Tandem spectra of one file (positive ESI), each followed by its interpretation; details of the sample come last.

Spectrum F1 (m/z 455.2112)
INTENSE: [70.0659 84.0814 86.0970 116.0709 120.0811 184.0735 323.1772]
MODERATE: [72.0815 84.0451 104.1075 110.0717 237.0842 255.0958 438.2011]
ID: Small ions: 120.0811 C8H10N+, 116.0709 C5H10NO2+, 110.0717 C5H8N3+, 104.1075 C5H14NO+, 86.0970 C5H12N+, 84.0814 C5H10N+, 84.0451 C4H6NO+. Commonly read as 120.0811 (phenylalanine immonium), 110.0717 (histidine immonium), 104.1075 (choline), though other structures fit. Formula: undetermined. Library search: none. It comes off at 8.3 min.

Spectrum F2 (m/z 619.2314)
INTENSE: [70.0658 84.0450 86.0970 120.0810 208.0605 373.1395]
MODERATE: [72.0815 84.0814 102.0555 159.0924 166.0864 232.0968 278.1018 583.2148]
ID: Small ions: 159.0924 C10H11N2+, 120.0810 C8H10N+, 102.0555 C4H8NO2+, 86.0970 C5H12N+, 84.0814 C5H10N+, 84.0450 C4H6NO+. Commonly read as 159.0924 (tryptophan immonium), 120.0810 (phenylalanine immonium), 86.0970 (leucine or isoleucine immonium), though other structures fit. Formula: undetermined. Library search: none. It comes off at 8.2 min.

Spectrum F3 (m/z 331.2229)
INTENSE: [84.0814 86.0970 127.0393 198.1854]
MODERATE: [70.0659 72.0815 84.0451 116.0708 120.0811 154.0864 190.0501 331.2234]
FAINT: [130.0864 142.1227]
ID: Small ions: 154.0864 C8H12NO2+, 142.1227 C8H16NO+, 130.0864 C6H12NO2+, 127.0393 C6H7O3+, 120.0811 C8H10N+, 116.0708 C5H10NO2+, 86.0970 C5H12N+, 84.0814 C5H10N+. Commonly read as 86.0970 (leucine or isoleucine immonium), 84.0814 (lysine or pipecolate immonium), though other structures fit. Candidate ion formulas, none certain: C16H31N2O5+ (score 0.29, explains 76%). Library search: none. It comes off at 8.3 min.

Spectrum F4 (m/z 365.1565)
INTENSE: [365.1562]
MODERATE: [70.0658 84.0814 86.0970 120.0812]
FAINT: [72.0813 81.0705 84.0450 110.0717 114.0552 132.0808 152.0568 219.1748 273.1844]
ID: Ion formula probably C15H21N6O5+. The call may need more than this one scan. It comes off at 8.5 min.
Fragment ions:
- 365.1562 = C15H21N6O5+ precursor
- 152.0568 = C5H6N5O+
- 132.0808 = C9H10N+
- 120.0812 = C8H10N+
- 114.0552 = C5H8NO2+
- 110.0717 = C5H8N3+
- 86.0970 = C5H12N+
- 84.0814 = C5H10N+
- 84.0450 = C4H6NO+
- 81.0705 = C6H9+
- 72.0813 = C4H10N+
- 70.0658 = C4H8N+

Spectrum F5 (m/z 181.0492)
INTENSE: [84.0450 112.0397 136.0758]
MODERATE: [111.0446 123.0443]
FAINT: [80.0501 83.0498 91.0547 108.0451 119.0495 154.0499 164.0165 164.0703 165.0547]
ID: Ion formula probably C9H9O4+. Much of the strong signal is not assigned to this ion. It comes off at 8.5 min.

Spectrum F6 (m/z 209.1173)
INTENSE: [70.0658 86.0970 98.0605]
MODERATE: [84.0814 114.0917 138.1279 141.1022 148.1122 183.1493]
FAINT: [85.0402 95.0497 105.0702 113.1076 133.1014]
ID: Small ions: 148.1122 C10H14N+, 141.1022 C7H13N2O+, 133.1014 C10H13+, 114.0917 C6H12NO+, 113.1076 C6H13N2+, 105.0702 C8H9+, 95.0497 C6H7O+, 86.0970 C5H12N+, 84.0814 C5H10N+. Commonly read as 86.0970 (leucine or isoleucine immonium), 84.0814 (lysine or pipecolate immonium), though other structures fit. Formula: undetermined. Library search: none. It comes off at 8.1 min.

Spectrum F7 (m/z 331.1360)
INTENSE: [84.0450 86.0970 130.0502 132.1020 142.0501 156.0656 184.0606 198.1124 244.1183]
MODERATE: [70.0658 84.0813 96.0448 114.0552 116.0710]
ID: Small ions: 156.0656 C7H10NO3+, 142.0501 C6H8NO3+, 132.1020 C6H14NO2+, 130.0502 C5H8NO3+, 116.0710 C5H10NO2+, 114.0552 C5H8NO2+, 96.0448 C5H6NO+, 86.0970 C5H12N+, 84.0813 C5H10N+, 84.0450 C4H6NO+, 70.0658 C4H8N+. Commonly read as 86.0970 (leucine or isoleucine immonium), 84.0813 (lysine or pipecolate immonium), 84.0450 (glutamate or glutamine fragment), though other structures fit. Formula: undetermined. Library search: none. It comes off at 8.6 min.

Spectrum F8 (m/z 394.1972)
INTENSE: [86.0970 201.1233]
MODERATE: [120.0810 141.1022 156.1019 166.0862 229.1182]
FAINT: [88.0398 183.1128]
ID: Tentatively Asp-Ile-Phe, CCC(C)C(NC(=O)C(N)CC(=O)O)C(=O)NC(Cc1ccccc1)C(=O)O or a related isomer (C19H27N3O6, [M+H]+). Class: Polypeptides. It comes off at 8.4 min.
Fragment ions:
- 229.1182 = C10H17N2O4+
- 201.1233 = C9H17N2O3+
- 183.1128 = C9H15N2O2+
- 166.0862 = C9H12NO2+
- 156.1019 = C8H14NO2+
- 141.1022 = C7H13N2O+
- 120.0810 = C8H10N+
- 88.0398 = C3H6NO2+
- 86.0970 = C5H12N+
Possible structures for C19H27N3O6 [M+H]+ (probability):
- Asp-Ile-Phe, CCC(C)C(NC(=O)C(N)CC(=O)O)C(=O)NC(Cc1ccccc1)C(=O)O: 0.52
- Asp-Leu-Phe, CC(C)CC(NC(=O)C(N)CC(=O)O)C(=O)NC(Cc1ccccc1)C(=O)O: 0.07
- not listed: 0.41

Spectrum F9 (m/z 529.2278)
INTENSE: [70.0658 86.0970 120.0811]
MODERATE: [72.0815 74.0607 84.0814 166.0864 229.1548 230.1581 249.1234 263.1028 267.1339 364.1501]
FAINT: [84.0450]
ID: C26H33N4O8+; most likely C26H32N4O8 as [M+H]+. No structure assigned. It comes off at 8.2 min.
Fragment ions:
- 364.1501 = C17H22N3O6+
- 267.1339 = C13H19N2O4+
- 263.1028 = C13H15N2O4+
- 249.1234 = C13H17N2O3+
- 229.1548 = C11H21N2O3+
- 166.0864 = C9H12NO2+
- 120.0811 = C8H10N+
- 86.0970 = C5H12N+
- 84.0814 = C5H10N+
- 84.0450 = C4H6NO+
- 74.0607 = C3H8NO+
- 72.0815 = C4H10N+
- 70.0658 = C4H8N+
Possible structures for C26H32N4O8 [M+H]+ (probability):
- NC(Cc1ccccc1)C(=O)NC(CCC(=O)O)C(=O)NC(CO)C(=O)NC(Cc1ccccc1)C(=O)O (in silico): 0.10
- NC(Cc1ccccc1)C(=O)NC(CCC(=O)O)C(=O)NC(Cc1ccccc1)C(=O)NC(CO)C(=O)O (in silico): 0.03
- not listed: 0.87

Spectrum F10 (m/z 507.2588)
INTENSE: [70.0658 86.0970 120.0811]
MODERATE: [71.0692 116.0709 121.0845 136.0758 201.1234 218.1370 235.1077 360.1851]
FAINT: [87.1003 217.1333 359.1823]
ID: Small ions: 136.0758 C8H10NO+, 120.0811 C8H10N+, 116.0709 C5H10NO2+, 86.0970 C5H12N+. Commonly read as 136.0758 (tyrosine immonium), 120.0811 (phenylalanine immonium), 86.0970 (leucine or isoleucine immonium), though other structures fit. Formula: undetermined. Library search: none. It comes off at 8.5 min.

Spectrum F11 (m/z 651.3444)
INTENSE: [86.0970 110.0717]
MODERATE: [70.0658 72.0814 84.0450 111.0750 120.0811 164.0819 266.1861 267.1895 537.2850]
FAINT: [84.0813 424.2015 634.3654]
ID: Small ions: 164.0819 C8H10N3O+, 120.0811 C8H10N+, 110.0717 C5H8N3+, 86.0970 C5H12N+, 84.0813 C5H10N+, 84.0450 C4H6NO+, 72.0814 C4H10N+. Commonly read as 110.0717 (histidine immonium), 86.0970 (leucine or isoleucine immonium), though other structures fit. Formula: undetermined. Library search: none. It comes off at 8.2 min.

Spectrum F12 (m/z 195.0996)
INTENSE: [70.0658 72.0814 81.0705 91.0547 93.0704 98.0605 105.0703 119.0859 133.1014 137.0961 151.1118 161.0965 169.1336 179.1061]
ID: Small ions: 137.0961 C9H13O+, 81.0705 C6H9+, 72.0814 C4H10N+. Formula: undetermined. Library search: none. It comes off at 8.6 min.

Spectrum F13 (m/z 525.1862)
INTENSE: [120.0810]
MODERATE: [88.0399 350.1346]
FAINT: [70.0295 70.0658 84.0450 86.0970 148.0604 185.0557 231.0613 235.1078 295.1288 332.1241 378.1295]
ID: Small ions: 120.0810 C8H10N+, 88.0399 C3H6NO2+, 86.0970 C5H12N+. Commonly read as 120.0810 (phenylalanine immonium), though other structures fit. Formula: undetermined. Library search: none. It comes off at 8.6 min.

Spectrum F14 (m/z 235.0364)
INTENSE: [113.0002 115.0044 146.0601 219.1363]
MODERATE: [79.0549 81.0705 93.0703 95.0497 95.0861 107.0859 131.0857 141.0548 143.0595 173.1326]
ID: Small ions: 141.0548 C7H9O3+, 95.0861 C7H11+, 95.0497 C6H7O+, 93.0703 C7H9+, 81.0705 C6H9+, 79.0549 C6H7+. Formula: undetermined. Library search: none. It comes off at 8.6 min.

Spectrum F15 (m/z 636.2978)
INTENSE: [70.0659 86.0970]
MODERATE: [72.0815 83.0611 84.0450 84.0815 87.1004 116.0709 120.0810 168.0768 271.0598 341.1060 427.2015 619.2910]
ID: C28H42N7O10+; most likely C28H41N7O10 as [M+H]+. No structure assigned. It comes off at 8.3 min.
Fragment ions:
- 341.1060 = C8H17N6O9+
- 168.0768 = C7H10N3O2+
- 120.0810 = C8H10N+
- 116.0709 = C5H10NO2+
- 86.0970 = C5H12N+
- 84.0815 = C5H10N+
- 84.0450 = C4H6NO+
- 83.0611 = C4H7N2+
- 72.0815 = C4H10N+
- 70.0659 = C4H8N+

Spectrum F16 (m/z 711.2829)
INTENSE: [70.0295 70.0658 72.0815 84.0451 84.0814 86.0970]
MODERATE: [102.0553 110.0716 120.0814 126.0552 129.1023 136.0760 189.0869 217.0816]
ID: Small ions: 136.0760 C8H10NO+, 129.1023 C6H13N2O+, 126.0552 C6H8NO2+, 120.0814 C8H10N+, 110.0716 C5H8N3+, 102.0553 C4H8NO2+, 86.0970 C5H12N+, 84.0814 C5H10N+, 84.0451 C4H6NO+. Commonly read as 120.0814 (phenylalanine immonium), 110.0716 (histidine immonium), 86.0970 (leucine or isoleucine immonium), though other structures fit. Formula: undetermined. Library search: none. It comes off at 8.3 min.

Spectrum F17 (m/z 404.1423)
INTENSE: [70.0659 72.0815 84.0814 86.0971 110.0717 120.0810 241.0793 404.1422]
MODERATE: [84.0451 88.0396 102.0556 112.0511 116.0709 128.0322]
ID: Small ions: 120.0810 C8H10N+, 116.0709 C5H10NO2+, 112.0511 C4H6N3O+, 110.0717 C5H8N3+, 102.0556 C4H8NO2+, 88.0396 C3H6NO2+, 86.0971 C5H12N+, 84.0814 C5H10N+, 84.0451 C4H6NO+. Commonly read as 120.0810 (phenylalanine immonium), 110.0717 (histidine immonium), 84.0814 (lysine or pipecolate immonium), though other structures fit. Formula: undetermined. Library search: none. It comes off at 8.3 min.

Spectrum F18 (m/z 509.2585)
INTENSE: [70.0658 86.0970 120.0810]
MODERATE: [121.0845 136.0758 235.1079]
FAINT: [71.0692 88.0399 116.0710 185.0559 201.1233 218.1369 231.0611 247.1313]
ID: Small ions: 136.0758 C8H10NO+, 120.0810 C8H10N+, 116.0710 C5H10NO2+, 88.0399 C3H6NO2+, 86.0970 C5H12N+. Commonly read as 120.0810 (phenylalanine immonium), 86.0970 (leucine or isoleucine immonium), though other structures fit. Formula: undetermined. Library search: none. It comes off at 8.5 min.

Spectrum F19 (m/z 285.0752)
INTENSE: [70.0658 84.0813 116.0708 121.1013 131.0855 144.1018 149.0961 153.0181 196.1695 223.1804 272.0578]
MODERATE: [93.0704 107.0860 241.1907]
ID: Small ions: 149.0961 C10H13O+, 144.1018 C7H14NO2+, 131.0855 C10H11+, 116.0708 C5H10NO2+, 107.0860 C8H11+, 93.0704 C7H9+, 84.0813 C5H10N+. Commonly read as 84.0813 (lysine or pipecolate immonium), though other structures fit. Formula: undetermined. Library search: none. It comes off at 8.5 min.

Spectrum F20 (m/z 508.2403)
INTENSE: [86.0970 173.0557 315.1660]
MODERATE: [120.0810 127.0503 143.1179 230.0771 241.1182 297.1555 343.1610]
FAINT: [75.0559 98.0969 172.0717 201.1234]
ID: C23H34N5O8+; most likely C23H33N5O8 as [M+H]+. No structure assigned. It comes off at 8.4 min.
Fragment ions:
- 343.1610 = C14H23N4O6+
- 315.1660 = C13H23N4O5+
- 241.1182 = C11H17N2O4+
- 230.0771 = C8H12N3O5+
- 201.1234 = C9H17N2O3+
- 173.0557 = C6H9N2O4+
- 172.0717 = C6H10N3O3+
- 143.1179 = C7H15N2O+
- 127.0503 = C5H7N2O2+
- 120.0810 = C8H10N+
- 98.0969 = C6H12N+
- 86.0970 = C5H12N+
- 75.0559 = C2H7N2O+

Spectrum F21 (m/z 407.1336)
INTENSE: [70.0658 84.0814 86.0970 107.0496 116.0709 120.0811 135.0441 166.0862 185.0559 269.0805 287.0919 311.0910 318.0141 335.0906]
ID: Small ions: 120.0811 C8H10N+, 116.0709 C5H10NO2+, 107.0496 C7H7O+, 86.0970 C5H12N+, 84.0814 C5H10N+. Commonly read as 120.0811 (phenylalanine immonium), 86.0970 (leucine or isoleucine immonium), 84.0814 (lysine or pipecolate immonium), though other structures fit. Formula: undetermined. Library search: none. It comes off at 8.6 min.

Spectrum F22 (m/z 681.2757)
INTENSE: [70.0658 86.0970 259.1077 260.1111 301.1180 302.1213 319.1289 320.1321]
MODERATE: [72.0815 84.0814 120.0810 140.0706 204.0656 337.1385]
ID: Small ions: 140.0706 C7H10NO2+, 120.0810 C8H10N+, 86.0970 C5H12N+, 84.0814 C5H10N+. Commonly read as 120.0810 (phenylalanine immonium), 86.0970 (leucine or isoleucine immonium), 84.0814 (lysine or pipecolate immonium), though other structures fit. Formula: undetermined. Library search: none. It comes off at 8.4 min.

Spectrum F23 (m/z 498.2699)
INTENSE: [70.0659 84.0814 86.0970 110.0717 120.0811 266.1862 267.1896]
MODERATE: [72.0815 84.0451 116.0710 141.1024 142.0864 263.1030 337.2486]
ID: Small ions: 142.0864 C7H12NO2+, 141.1024 C7H13N2O+, 120.0811 C8H10N+, 116.0710 C5H10NO2+, 110.0717 C5H8N3+, 86.0970 C5H12N+, 84.0814 C5H10N+. Commonly read as 120.0811 (phenylalanine immonium), 110.0717 (histidine immonium), 86.0970 (leucine or isoleucine immonium), though other structures fit. Formula: undetermined. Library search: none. It comes off at 8.2 min.

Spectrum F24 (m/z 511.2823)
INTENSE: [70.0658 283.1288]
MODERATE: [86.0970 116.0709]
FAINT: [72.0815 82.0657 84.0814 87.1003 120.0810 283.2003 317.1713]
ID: Small ions: 120.0810 C8H10N+, 116.0709 C5H10NO2+, 86.0970 C5H12N+, 84.0814 C5H10N+. Commonly read as 86.0970 (leucine or isoleucine immonium), though other structures fit. Formula: undetermined. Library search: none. It comes off at 8.4 min.

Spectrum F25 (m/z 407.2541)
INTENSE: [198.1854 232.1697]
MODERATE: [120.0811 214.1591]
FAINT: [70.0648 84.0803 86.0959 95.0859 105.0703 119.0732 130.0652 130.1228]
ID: Candidate ion formulas, none certain: C22H35N2O5+ (score 0.67, explains 76%). The first would be C22H34N2O5 as [M+H]+. Under C22H35N2O5+: fragment formulas: 232.1697 C15H22NO+, 214.1591 C15H20N+, 198.1854 C12H24NO+, 130.1228 C7H16NO+, 130.0652 C9H8N+, 120.0811 C8H10N+, 86.0959 C5H12N+, 70.0648 C4H8N+. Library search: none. It comes off at 8.7 min.

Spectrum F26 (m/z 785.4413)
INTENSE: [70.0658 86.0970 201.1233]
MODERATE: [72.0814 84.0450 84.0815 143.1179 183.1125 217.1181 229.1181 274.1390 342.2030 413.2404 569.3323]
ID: Small ions: 143.1179 C7H15N2O+, 86.0970 C5H12N+, 84.0815 C5H10N+, 84.0450 C4H6NO+, 72.0814 C4H10N+. Commonly read as 86.0970 (leucine or isoleucine immonium), 84.0815 (lysine or pipecolate immonium), though other structures fit. Formula: undetermined. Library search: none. It comes off at 8.4 min.

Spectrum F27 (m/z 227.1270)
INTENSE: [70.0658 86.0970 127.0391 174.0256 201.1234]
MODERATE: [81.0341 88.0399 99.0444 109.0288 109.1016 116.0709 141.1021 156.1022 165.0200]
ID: Small ions: 156.1022 C8H14NO2+, 127.0391 C6H7O3+, 109.1016 C8H13+, 109.0288 C6H5O2+, 99.0444 C5H7O2+, 86.0970 C5H12N+, 81.0341 C5H5O+. Commonly read as 86.0970 (leucine or isoleucine immonium), though other structures fit. Formula: undetermined. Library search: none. It comes off at 8.5 min.

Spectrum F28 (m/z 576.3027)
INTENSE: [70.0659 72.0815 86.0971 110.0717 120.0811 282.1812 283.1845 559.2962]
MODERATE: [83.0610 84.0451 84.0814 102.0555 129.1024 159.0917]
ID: Small ions: 159.0917 C10H11N2+, 129.1024 C6H13N2O+, 120.0811 C8H10N+, 110.0717 C5H8N3+, 102.0555 C4H8NO2+, 86.0971 C5H12N+, 84.0814 C5H10N+, 84.0451 C4H6NO+, 83.0610 C4H7N2+. Commonly read as 159.0917 (tryptophan immonium), 120.0811 (phenylalanine immonium), 110.0717 (histidine immonium), though other structures fit. Formula: undetermined. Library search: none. It comes off at 8.2 min.

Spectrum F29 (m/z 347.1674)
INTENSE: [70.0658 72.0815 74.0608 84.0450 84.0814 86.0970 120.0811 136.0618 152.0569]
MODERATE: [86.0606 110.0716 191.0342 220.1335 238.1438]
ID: Small ions: 136.0618 C5H6N5+, 120.0811 C8H10N+, 110.0716 C5H8N3+, 86.0970 C5H12N+, 86.0606 C4H8NO+, 84.0814 C5H10N+, 84.0450 C4H6NO+. Commonly read as 136.0618 (protonated adenine), 120.0811 (phenylalanine immonium), 110.0716 (histidine immonium), though other structures fit. Formula: undetermined. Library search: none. It comes off at 8.4 min.

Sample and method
Organism: Streptomyces clavuligerus
MS platform: Q Exactive
Extract: PBS
Genotype: wild type
Medium: SY
Data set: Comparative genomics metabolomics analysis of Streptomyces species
